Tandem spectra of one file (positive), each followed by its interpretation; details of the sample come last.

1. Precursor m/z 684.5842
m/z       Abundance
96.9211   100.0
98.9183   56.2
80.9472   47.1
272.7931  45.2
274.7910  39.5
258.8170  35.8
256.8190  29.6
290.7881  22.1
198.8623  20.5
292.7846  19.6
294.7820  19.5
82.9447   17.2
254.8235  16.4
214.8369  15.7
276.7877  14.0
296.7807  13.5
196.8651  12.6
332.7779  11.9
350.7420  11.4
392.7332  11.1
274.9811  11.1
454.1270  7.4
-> Reads as inorganic or metal-containing ion. Retention 0.6 min.

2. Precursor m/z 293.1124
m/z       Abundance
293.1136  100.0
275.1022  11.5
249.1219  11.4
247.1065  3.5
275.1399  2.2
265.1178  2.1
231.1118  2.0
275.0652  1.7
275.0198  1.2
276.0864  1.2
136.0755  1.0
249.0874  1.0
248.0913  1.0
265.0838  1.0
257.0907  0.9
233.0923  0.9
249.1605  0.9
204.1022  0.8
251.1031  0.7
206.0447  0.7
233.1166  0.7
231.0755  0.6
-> Losses from the precursor: H2O to 275.1022, CO to 265.1178, CO2 to 249.1219, CH2O2 to 247.1065. Retention 1.1 min.

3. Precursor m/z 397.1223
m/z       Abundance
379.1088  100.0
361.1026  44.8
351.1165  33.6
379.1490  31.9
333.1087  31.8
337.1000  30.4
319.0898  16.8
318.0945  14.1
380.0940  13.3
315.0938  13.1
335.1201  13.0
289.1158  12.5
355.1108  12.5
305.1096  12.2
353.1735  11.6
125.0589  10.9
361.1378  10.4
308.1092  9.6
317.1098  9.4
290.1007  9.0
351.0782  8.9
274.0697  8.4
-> Losses from the precursor: NH3 to 380.0940, C2H2O to 355.1108, CH2O2 to 351.1165, C2H4O2 to 337.1000. By mass alone: 125.0589 C7H9O2+. Retention 1.2 min.

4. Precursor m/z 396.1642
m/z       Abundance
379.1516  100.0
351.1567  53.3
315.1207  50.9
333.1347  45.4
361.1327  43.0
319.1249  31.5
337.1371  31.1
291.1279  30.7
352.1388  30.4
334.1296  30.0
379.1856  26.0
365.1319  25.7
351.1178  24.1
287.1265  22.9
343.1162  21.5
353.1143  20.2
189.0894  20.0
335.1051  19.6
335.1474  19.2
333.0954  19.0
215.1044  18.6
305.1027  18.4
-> Unknown. Retention 3.6 min.

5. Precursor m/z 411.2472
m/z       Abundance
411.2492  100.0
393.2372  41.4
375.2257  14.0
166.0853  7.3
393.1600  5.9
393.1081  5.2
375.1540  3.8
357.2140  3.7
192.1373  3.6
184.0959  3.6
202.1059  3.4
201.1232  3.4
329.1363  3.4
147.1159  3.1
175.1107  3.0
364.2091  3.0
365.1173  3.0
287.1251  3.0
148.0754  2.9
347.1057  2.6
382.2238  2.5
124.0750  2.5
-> Losses from the precursor: 2 H2O to 375.2257. By mass alone: 166.0853 C9H12NO2+, 147.1159 C11H15+, 124.0750 C7H10NO+. Retention 3.6 min.

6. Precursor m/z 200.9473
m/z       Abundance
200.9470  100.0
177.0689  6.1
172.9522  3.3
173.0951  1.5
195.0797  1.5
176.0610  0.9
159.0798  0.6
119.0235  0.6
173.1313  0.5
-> Losses from the precursor: CO to 172.9522. Retention 3.9 min.

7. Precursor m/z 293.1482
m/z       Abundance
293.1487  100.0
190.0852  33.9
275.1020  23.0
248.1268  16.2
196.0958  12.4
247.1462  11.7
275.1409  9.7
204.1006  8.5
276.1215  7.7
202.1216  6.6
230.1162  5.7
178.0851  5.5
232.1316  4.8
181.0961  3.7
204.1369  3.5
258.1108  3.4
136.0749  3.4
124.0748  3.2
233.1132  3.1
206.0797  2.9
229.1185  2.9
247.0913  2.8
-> Best ion formula, uncertain: C15H21N2O4+. This spectrum alone may not be enough to confirm it. Retention 4.1 min.
Annotated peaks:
  124.0748 C7H10NO+
  136.0749 C8H10NO+
  178.0851 C10H12NO2+
  181.0961 C9H13N2O2+
  190.0852 C11H12NO2+
  196.0958 C10H14NO3+
  202.1216 C13H16NO+
  204.1006 C12H14NO2+
  204.1369 C13H18NO+
  206.0797 C11H12NO3+
  230.1162 C14H16NO2+
  232.1316 C14H18NO2+
  248.1268 C14H18NO3+
  258.1108 C15H16NO3+
  276.1215 C15H18NO4+
  293.1487 precursor

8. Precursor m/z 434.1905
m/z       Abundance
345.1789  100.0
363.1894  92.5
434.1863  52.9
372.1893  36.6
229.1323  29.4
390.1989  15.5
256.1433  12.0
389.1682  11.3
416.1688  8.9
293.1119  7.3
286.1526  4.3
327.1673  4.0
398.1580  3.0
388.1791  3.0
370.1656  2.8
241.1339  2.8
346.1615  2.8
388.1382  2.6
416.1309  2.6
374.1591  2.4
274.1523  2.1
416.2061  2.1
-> Ranked ion formulas (unconfirmed): C21H28N3O7+ (score 0.66, explains 78%). The first would be C21H27N3O7 as [M+H]+. If C21H28N3O7+: assigned ions: 390.1989 C20H28N3O5+, 389.1682 C20H25N2O6+, 372.1893 C20H26N3O4+, 363.1894 C19H27N2O5+, 345.1789 C19H25N2O4+, 327.1673 C19H23N2O3+, 293.1119 C14H17N2O5+, 286.1526 C16H20N3O2+, 256.1433 C15H18N3O+, 229.1323 C14H17N2O+. Losses from the precursor: CO2 to 390.1989, CH3NO to 389.1682. Retention 4.4 min.

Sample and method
Source given for the study: environmental samples
MS platform: LTQ Orbitrap Elite
Study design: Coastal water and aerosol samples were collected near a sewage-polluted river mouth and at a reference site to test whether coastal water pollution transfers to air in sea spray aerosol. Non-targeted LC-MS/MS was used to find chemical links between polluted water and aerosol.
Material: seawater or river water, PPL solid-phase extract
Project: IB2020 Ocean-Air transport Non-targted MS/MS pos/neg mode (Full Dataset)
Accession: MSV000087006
